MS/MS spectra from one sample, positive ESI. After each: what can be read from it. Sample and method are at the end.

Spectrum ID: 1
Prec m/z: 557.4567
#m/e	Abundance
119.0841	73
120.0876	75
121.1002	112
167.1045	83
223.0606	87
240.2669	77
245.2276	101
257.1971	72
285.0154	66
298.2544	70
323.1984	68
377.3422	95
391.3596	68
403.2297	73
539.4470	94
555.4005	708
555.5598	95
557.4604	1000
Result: Neutral losses: H2O to 539.4470. Formula: undetermined. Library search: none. Eluted at 10.8 min.

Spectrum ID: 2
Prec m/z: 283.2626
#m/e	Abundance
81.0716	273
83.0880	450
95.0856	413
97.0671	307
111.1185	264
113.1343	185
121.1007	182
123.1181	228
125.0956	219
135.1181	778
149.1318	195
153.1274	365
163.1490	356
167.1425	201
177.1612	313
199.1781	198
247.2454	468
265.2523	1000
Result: Composition C18H35O2+; not identified further. Eluted at 10.5 min.

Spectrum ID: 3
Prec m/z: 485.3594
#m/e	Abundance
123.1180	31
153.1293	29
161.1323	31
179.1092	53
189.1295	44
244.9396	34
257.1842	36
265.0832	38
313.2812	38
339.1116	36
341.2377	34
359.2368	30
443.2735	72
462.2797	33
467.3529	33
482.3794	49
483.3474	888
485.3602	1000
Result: Tentative composition C29H50NaO4+. Another ion of the same compound would help confirm this. Eluted at 10.6 min.

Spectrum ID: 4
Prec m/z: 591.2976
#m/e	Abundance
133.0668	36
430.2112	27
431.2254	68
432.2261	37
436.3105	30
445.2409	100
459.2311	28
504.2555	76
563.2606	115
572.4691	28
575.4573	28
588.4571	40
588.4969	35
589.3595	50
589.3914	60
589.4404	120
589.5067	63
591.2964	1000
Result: Neutral losses: C6H10O4 to 445.2409. Formula: undetermined. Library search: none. Eluted at 10.8 min.

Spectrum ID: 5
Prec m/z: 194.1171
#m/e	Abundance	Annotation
135.0438	395	C8H7O2+
135.0793	56
194.1167	1000	C11H16NO2+ (precursor)
Result: Composition C11H16NO2+; not identified further. A better scan would help confirm this. Eluted at 10.5 min.

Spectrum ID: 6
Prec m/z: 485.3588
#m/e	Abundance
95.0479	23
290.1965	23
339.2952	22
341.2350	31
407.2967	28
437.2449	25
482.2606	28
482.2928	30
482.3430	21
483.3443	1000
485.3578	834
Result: Tentative composition C29H50NaO4+. Another ion of the same compound would help confirm this. Eluted at 10.5 min.

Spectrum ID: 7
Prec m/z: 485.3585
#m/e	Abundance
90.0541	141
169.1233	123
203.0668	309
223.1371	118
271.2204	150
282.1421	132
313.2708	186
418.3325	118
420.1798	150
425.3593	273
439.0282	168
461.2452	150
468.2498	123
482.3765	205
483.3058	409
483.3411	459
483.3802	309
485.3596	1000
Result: Tentative composition C29H50NaO4+. Another ion of the same compound would help confirm this. Eluted at 10.8 min.

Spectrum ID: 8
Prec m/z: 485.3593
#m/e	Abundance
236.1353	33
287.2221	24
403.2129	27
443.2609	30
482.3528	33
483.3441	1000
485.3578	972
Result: Tentative composition C29H50NaO4+. Another ion of the same compound would help confirm this. Eluted at 10.5 min.

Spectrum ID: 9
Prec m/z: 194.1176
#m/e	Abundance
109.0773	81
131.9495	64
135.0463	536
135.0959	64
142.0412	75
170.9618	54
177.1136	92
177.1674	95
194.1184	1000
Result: Composition C11H16NO2+; not identified further. A better scan would help confirm this. Eluted at 10.6 min.

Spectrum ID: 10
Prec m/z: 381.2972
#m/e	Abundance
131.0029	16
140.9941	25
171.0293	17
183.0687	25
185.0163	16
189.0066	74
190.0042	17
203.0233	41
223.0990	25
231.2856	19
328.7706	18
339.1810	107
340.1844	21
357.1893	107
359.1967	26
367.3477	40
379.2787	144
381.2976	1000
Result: Tentative composition C21H42NaO4+. A better scan would help confirm this. Eluted at 10.5 min.

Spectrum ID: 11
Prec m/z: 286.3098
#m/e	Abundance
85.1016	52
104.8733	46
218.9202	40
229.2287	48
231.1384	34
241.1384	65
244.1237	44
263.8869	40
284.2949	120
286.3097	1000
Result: Tentative composition C18H40NO+. Eluted at 10.7 min.

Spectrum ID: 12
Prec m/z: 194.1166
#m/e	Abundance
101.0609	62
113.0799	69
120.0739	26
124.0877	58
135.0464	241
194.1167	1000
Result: Composition C11H16NO2+; not identified further. A better scan would help confirm this. Eluted at 10.6 min.

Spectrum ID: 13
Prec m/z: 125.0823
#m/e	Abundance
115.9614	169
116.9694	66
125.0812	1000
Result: Tentative composition C5H9N4+. A better scan would help confirm this. Eluted at 10.5 min.

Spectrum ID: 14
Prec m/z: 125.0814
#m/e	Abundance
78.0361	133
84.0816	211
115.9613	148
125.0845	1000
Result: Tentative composition C5H9N4+. A better scan would help confirm this. Eluted at 10.6 min.

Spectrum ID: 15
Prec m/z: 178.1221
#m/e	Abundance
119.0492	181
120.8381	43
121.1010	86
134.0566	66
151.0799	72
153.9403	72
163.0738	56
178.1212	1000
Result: Composition C11H16NO+; not identified further. Eluted at 10.6 min.

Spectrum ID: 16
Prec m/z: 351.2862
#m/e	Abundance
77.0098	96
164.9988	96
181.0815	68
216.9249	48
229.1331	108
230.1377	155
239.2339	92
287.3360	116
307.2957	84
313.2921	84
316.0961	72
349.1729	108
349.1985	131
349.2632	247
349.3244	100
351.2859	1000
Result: Tentative composition C20H40NaO3+. Another ion of the same compound would help confirm this. Eluted at 10.5 min.

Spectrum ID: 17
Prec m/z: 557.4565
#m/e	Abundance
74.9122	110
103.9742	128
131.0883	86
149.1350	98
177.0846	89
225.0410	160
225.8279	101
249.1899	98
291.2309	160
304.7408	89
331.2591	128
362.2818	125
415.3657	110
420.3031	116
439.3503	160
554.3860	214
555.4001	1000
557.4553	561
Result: Tentative composition C36H61O4+. A better scan would help confirm this. Some main peaks are unassigned, so the spectrum may be mixed. Eluted at 10.8 min.

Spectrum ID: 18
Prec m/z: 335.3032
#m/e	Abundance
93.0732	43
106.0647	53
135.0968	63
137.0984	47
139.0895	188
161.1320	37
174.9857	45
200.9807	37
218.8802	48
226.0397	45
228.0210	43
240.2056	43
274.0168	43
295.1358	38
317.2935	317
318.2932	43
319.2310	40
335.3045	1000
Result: Tentative composition C21H39N2O+. A better scan would help confirm this. Eluted at 10.7 min.

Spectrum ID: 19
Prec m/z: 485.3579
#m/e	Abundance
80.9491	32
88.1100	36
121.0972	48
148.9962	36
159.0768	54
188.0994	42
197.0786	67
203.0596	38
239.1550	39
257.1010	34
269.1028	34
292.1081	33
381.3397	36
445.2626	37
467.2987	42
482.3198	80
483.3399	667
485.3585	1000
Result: Fragments with one fitting formula: 159.0768 C6H11N2O3+, 121.0972 C4H13N2O2+. Formula: undetermined. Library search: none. Eluted at 10.6 min.

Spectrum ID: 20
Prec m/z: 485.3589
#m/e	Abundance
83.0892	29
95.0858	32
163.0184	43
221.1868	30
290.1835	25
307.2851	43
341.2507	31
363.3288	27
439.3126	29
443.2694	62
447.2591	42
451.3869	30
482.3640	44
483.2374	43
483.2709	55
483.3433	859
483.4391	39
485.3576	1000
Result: Tentative composition C29H50NaO4+. Eluted at 10.6 min.

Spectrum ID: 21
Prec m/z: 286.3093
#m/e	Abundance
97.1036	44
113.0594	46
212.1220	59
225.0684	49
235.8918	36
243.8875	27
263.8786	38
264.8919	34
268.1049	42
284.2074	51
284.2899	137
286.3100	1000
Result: Tentative composition C18H40NO+. A better scan would help confirm this. Eluted at 10.7 min.

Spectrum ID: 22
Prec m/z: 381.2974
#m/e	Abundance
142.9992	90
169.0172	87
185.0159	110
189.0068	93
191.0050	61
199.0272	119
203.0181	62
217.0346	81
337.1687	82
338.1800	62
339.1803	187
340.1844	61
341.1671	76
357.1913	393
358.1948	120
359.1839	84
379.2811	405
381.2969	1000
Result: Tentative composition C21H42NaO4+. A better scan would help confirm this. Eluted at 10.5 min.

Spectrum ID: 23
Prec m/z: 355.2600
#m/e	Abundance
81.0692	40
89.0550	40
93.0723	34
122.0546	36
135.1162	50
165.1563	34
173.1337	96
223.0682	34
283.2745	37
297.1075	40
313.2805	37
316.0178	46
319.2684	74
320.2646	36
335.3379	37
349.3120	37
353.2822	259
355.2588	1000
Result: Tentative composition C22H36NaO2+. Another ion of the same compound would help confirm this. Eluted at 10.5 min.

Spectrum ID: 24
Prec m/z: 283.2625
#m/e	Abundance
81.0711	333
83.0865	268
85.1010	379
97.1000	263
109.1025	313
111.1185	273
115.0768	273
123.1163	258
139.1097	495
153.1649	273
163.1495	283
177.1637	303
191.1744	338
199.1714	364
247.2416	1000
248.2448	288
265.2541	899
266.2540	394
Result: Composition C18H35O2+; not identified further. Eluted at 10.5 min.

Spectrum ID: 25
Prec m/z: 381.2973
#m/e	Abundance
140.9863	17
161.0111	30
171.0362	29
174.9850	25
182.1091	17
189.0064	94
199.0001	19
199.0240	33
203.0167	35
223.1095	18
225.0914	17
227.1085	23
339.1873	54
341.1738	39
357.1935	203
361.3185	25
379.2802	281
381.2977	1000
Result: Tentative composition C21H42NaO4+. A better scan would help confirm this. Eluted at 10.5 min.

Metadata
Source: Mus musculus
Mass spectrometer: maXis
Study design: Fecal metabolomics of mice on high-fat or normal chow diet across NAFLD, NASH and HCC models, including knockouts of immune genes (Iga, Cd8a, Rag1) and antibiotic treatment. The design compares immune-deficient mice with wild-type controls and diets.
This injection: method: reverse phase C18, ESI positive, maXis Impact HD; strain: FVB; health: NASH driven HCC, TGFbRflox/flox; antibiotics: none; time: 5 months; material: feces; extract: ethanol-water (9:1); treatment: high-fat diet
Title: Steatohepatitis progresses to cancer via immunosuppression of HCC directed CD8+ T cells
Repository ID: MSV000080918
